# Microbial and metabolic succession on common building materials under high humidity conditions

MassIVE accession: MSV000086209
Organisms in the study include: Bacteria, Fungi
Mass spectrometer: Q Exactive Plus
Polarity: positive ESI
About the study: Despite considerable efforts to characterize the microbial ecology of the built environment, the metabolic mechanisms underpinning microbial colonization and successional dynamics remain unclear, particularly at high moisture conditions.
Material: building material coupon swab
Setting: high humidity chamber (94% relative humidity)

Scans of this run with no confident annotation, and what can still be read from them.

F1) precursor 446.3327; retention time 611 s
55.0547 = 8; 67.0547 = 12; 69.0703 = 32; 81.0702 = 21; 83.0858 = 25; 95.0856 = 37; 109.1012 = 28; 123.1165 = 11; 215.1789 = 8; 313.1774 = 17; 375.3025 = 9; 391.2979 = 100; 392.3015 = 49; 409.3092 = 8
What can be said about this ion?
By mass alone: 109.1012 C8H13+, 95.0856 C7H11+, 83.0858 C6H11+, 81.0702 C6H9+, 69.0703 C5H9+.

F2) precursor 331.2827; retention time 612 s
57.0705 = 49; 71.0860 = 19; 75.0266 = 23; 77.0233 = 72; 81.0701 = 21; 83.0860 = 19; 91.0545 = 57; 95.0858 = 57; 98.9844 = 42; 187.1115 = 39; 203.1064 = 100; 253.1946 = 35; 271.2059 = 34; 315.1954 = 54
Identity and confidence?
Tentative composition C19H39O4+.

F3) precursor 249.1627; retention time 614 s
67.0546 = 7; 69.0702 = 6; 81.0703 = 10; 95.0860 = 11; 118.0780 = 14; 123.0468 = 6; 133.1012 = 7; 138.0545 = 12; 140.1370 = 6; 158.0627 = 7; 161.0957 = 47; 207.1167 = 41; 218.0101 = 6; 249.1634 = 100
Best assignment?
Precursor loses C3H6 to 207.1167. Tentative composition C19H21+. Another ion of the same compound would help confirm this.

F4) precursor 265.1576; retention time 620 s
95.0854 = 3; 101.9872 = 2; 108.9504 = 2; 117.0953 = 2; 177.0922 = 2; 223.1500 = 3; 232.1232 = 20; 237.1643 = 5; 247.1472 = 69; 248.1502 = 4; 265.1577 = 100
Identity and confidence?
Precursor loses H2O to 247.1472. Peaks explained: 247.1472 C19H19+, 237.1643 C18H21+. Tentative composition C19H21O+. (p = 0.80)

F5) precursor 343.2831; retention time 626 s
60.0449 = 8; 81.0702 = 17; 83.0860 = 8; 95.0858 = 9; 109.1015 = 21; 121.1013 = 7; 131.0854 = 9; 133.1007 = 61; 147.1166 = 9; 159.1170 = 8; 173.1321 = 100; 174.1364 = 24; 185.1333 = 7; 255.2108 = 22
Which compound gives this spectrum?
Likely formula C20H38O4 ([M+H]+, ion C20H39O4+). (p = 0.73)

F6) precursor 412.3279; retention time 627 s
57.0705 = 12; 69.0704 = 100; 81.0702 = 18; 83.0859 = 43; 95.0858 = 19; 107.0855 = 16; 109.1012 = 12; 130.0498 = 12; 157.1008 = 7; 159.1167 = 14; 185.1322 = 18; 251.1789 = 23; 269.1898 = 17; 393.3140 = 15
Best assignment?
By mass alone: 107.0855 C8H11+, 95.0858 C7H11+, 83.0859 C6H11+, 81.0702 C6H9+, 69.0704 C5H9+.

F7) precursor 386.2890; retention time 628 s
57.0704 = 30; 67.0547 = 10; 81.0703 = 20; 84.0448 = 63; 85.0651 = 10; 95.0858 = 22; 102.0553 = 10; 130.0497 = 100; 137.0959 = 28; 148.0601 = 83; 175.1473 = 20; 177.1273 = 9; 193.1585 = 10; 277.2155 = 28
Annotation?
Tentatively N-Palmitoyl glutamic acid, CCCCCCCCCCCCCCCC(=O)NC(CCC(=O)O)C(=O)O or a related isomer (C21H39NO5, [M+H]+). Likely class: Carboxylic acids and derivatives. (p = 0.52).
Chance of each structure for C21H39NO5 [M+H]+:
N-Palmitoyl glutamic acid, CCCCCCCCCCCCCCCC(=O)NC(CCC(=O)O)C(=O)O (0.52)
something else (0.48)

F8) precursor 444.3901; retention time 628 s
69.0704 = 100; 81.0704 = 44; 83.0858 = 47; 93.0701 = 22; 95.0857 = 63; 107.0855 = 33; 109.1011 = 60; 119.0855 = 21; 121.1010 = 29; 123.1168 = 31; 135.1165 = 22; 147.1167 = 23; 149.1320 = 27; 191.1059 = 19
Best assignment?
By mass alone: 109.1011 C8H13+, 95.0857 C7H11+, 83.0858 C6H11+, 81.0704 C6H9+, 69.0704 C5H9+.

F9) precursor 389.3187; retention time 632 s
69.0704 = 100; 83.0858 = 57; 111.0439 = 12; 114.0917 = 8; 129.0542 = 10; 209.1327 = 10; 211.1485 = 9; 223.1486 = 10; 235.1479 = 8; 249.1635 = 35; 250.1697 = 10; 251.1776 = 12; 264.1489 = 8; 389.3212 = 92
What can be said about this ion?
Tentative composition C29H41+. (p = 0.78)

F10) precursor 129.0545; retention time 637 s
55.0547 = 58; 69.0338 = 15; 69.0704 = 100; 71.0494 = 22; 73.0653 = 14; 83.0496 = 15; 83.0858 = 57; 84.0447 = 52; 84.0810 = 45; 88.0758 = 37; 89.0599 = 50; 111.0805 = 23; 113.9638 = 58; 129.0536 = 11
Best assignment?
Precursor loses CH2O2 to 83.0496, C2H4O2 to 69.0338, C2H2O3 to 55.0547. By mass alone: 89.0599 C4H9O2+, 84.0447 C4H6NO+, 71.0494 C4H7O+, 69.0704 C5H9+, 55.0547 C4H7+.

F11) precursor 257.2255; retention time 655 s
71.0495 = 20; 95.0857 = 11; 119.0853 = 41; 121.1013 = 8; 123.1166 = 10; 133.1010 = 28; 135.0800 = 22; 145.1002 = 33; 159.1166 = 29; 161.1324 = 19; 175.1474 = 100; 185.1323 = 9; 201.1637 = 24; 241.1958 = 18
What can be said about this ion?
Precursor loses C4H8 to 201.1637. Tentative composition C19H29+. (p = 0.86)

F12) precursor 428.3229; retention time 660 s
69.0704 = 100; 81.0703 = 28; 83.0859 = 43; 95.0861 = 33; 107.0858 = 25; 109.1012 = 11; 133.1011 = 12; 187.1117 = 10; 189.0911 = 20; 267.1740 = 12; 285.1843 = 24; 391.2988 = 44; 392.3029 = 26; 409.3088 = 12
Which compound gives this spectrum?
Precursor loses 2 H2O to 392.3029. Tentative composition C28H43O3+. The selected precursor is its M+1 isotope peak. (p = 0.77)

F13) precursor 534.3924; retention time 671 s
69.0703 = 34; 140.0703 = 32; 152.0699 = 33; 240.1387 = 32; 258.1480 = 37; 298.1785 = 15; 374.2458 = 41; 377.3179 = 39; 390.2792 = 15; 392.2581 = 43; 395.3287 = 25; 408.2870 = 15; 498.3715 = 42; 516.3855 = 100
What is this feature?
Precursor loses 2 H2O to 498.3715. Fragments: 498.3715 C35H48NO+, 392.2581 C26H34NO2+, 374.2458 C26H32NO+. Tentative composition C35H52NO3+. (p = 0.61).
Chance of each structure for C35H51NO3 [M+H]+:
CC(C)CCCC(C)C1CCC2C3CCC4CC(=O)C(C5(O)C(=O)Nc6ccccc65)CC4(C)C3CCC12C (0.20)
something else (0.80)

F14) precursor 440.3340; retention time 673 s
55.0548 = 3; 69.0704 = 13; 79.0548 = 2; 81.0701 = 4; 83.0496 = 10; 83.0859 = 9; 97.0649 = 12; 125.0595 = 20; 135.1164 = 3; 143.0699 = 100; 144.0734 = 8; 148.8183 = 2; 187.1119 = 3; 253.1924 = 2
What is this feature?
By mass alone: 143.0699 C7H11O3+, 125.0595 C7H9O2+, 97.0649 C6H9O+, 83.0496 C5H7O+, 69.0704 C5H9+. Candidate ion formulas, none certain: C25H46NO5+, score 0.48.

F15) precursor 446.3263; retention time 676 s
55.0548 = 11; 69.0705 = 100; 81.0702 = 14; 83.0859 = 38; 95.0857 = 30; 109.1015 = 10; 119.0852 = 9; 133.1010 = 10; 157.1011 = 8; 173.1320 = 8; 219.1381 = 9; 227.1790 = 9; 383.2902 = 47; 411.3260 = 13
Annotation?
By mass alone: 95.0857 C7H11+, 83.0859 C6H11+, 81.0702 C6H9+, 69.0705 C5H9+, 55.0548 C4H7+.

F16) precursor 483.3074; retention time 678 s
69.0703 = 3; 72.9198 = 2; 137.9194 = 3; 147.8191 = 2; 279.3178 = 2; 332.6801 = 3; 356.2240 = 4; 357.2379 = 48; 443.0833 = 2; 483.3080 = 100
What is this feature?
Composition C28H44NaO5+; not identified further. Another ion of the same compound would help confirm this.

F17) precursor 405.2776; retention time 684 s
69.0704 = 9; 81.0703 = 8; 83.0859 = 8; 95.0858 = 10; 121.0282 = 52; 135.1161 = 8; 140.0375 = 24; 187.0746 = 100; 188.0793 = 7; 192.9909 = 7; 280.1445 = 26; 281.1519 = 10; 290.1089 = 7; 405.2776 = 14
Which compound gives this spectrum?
Tentative composition C28H37O2+. Another ion of the same compound would help confirm this. (p = 0.52)

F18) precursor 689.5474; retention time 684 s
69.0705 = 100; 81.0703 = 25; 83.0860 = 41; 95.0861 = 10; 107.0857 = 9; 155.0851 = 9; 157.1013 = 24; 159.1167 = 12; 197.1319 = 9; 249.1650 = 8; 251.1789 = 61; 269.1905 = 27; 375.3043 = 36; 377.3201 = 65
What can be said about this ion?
Tentative composition C46H73O4+. (p = 0.57)

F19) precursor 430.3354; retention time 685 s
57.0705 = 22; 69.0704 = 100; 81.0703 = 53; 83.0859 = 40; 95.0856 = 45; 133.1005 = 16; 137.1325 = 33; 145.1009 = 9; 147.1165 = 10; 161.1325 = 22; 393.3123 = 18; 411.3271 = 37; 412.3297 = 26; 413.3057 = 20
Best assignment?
By mass alone: 137.1325 C10H17+, 95.0856 C7H11+, 83.0859 C6H11+, 81.0703 C6H9+, 69.0704 C5H9+.

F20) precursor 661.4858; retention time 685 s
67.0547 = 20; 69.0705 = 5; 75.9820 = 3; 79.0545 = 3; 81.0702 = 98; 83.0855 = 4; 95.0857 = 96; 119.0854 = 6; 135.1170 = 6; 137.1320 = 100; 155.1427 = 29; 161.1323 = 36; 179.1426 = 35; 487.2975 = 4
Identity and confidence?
Fragment formulas: 161.1323 C12H17+, 137.1320 C10H17+, 95.0857 C7H11+, 81.0702 C6H9+. Tentative composition C36H69O10+. (p = 0.79).
Chance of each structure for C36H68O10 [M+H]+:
CC(C)CCCC(O)CCC(O)CC(=O)OC(CCCC(C)C)CCC(CC(=O)O)OC(=O)CC(O)CCC(O)CCCC(C)C (0.25)
something else (0.75)

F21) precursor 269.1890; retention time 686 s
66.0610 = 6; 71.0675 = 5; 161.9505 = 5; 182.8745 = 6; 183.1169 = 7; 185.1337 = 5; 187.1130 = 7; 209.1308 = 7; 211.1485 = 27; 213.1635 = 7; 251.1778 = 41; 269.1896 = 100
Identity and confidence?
Tentative composition C19H25O+.

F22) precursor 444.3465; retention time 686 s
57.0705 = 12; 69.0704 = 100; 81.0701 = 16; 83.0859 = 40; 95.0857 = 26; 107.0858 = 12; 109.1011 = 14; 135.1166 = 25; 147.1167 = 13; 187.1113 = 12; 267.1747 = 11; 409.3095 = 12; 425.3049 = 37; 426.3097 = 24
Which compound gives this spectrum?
Precursor loses H2O + NH3 to 409.3095. By mass alone: 135.1166 C10H15+, 95.0857 C7H11+, 83.0859 C6H11+, 81.0701 C6H9+, 69.0704 C5H9+. Candidate ion formulas, none certain: C28H46NO3+, score 0.41.

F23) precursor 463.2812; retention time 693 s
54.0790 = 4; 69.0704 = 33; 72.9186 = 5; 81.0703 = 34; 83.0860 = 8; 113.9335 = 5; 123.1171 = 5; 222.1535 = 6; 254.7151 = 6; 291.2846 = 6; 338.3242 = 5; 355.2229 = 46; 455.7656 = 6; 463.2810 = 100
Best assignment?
Tentative composition C28H40NaO4+. Another ion of the same compound would help confirm this. (p = 0.68)

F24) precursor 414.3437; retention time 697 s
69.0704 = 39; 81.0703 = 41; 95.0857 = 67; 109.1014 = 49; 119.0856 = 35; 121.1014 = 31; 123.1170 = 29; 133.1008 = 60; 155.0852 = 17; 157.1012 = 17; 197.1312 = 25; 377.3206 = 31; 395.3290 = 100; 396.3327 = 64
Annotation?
Tentative composition C28H45O2+. The selected precursor is its M+1 isotope peak. (p = 0.82)

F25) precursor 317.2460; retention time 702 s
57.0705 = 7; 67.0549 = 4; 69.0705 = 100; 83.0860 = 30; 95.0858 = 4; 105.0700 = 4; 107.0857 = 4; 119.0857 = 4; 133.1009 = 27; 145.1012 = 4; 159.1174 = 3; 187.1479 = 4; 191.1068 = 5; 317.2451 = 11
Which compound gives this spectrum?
Fragments: 133.1009 C10H13+, 83.0860 C6H11+, 69.0705 C5H9+. Likely formula C21H32O2 ([M+H]+, ion C21H33O2+). (p = 0.85)

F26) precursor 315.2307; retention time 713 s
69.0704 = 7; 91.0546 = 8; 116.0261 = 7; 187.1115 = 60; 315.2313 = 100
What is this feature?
Likely formula C21H30O2 ([M+H]+, ion C21H31O2+). (p = 0.73).
Chance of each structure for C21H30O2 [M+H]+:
CCC12CCc3cc(O)ccc3C1CC(=O)CC2CCC(C)C (0.09)
COc1cc2c(cc1C1CC1)CC1CCCCCC2(C)C1CO (0.06)
COc1cc2c(cc1C)C1CCC3(C)C(OC)CCC3C1CC2 (0.05)
COc1ccc(C#CC2(O)C(C)CCCC2(C)C)cc1C(C)C (0.03)
something else (0.77)

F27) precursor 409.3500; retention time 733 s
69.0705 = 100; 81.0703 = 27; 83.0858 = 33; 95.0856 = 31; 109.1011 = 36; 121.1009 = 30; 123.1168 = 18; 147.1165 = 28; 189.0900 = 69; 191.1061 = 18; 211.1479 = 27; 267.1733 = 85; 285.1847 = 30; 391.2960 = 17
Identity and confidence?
By mass alone: 121.1009 C9H13+, 109.1011 C8H13+, 95.0856 C7H11+, 83.0858 C6H11+, 69.0705 C5H9+.

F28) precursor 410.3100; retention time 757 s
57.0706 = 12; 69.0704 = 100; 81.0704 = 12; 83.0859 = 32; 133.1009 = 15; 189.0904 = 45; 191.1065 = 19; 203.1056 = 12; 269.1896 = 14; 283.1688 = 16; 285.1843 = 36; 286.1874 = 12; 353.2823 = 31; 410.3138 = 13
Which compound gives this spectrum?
By mass alone: 133.1009 C10H13+, 83.0859 C6H11+, 81.0704 C6H9+, 69.0704 C5H9+.

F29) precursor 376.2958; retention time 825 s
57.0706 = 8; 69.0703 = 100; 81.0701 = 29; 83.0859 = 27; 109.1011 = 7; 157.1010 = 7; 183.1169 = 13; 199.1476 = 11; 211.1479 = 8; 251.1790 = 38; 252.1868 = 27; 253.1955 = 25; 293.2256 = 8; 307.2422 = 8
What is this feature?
By mass alone: 157.1010 C12H13+, 109.1011 C8H13+, 83.0859 C6H11+, 81.0701 C6H9+, 69.0703 C5H9+.
